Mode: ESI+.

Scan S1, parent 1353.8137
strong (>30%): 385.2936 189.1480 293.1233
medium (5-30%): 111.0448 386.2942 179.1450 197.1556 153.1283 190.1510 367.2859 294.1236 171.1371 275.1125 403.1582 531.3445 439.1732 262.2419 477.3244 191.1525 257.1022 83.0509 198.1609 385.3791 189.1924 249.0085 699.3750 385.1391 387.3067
Tentative composition C68H121O26+. Observed at 7.3 min.
Peak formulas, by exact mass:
111.0448 = C6H7O2+
171.1371 = C10H19O2+
189.1480 = C10H21O3+
249.0085 = C4H9O12+
257.1022 = C12H17O6+
275.1125 = C12H19O7+
293.1233 = C12H21O8+
367.2859 = C22H39O4+
385.1391 = C25H21O4+
385.2936 = C22H41O5+
385.3791 = C28H49+
387.3067 = C22H43O5+
403.1582 = C18H27O10+
439.1732 = C25H27O7+

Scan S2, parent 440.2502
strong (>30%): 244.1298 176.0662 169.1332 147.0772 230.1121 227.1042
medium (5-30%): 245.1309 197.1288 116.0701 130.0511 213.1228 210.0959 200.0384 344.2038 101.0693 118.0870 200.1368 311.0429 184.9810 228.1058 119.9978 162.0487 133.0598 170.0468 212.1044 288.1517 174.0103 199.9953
Small ions: 118.0870 C5H12NO2+, 116.0701 C5H10NO2+, 101.0693 C4H9N2O+. Formula: undetermined. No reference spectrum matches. Observed at 0.3 min.

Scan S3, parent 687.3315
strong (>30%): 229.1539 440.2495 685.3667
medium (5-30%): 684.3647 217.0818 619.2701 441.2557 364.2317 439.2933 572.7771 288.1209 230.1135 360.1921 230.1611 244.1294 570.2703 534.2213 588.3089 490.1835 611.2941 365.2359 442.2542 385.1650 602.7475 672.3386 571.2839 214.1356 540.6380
Losses from the precursor: C5H8 to 619.2701. Formula: undetermined. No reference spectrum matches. Observed at 4.1 min.

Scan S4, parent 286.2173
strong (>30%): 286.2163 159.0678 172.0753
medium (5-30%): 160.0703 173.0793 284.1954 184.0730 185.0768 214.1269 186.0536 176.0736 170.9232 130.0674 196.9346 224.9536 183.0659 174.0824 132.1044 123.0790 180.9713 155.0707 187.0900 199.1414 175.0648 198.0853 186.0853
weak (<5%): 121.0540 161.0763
[M+H]+ of C19H27NO; a weak lead is 2-Decyl-1H-quinolin-4-one, CCCCCCCCCCc1cc(=O)c2ccccc2[nH]1 or something close to it. This scan alone may not settle the call. Observed at 6.6 min.
Structure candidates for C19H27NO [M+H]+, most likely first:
2-Decyl-1H-quinolin-4-one, CCCCCCCCCCc1cc(=O)c2ccccc2[nH]1, p=0.54
none of these, p=0.46
Peak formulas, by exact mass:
123.0790 = C8H11O+
172.0753 = C11H10NO+
286.2163 = C19H28NO+ precursor

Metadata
Study organism: Homo sapiens
Mass spectrometer: maXis
Preparation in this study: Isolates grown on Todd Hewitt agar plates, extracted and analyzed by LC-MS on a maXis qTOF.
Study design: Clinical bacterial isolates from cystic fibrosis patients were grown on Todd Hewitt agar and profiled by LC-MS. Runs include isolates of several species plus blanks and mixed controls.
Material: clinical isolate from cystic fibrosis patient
Medium: Todd Hewitt agar
Data set: CF Strains Todd Hewitt Agar
Repository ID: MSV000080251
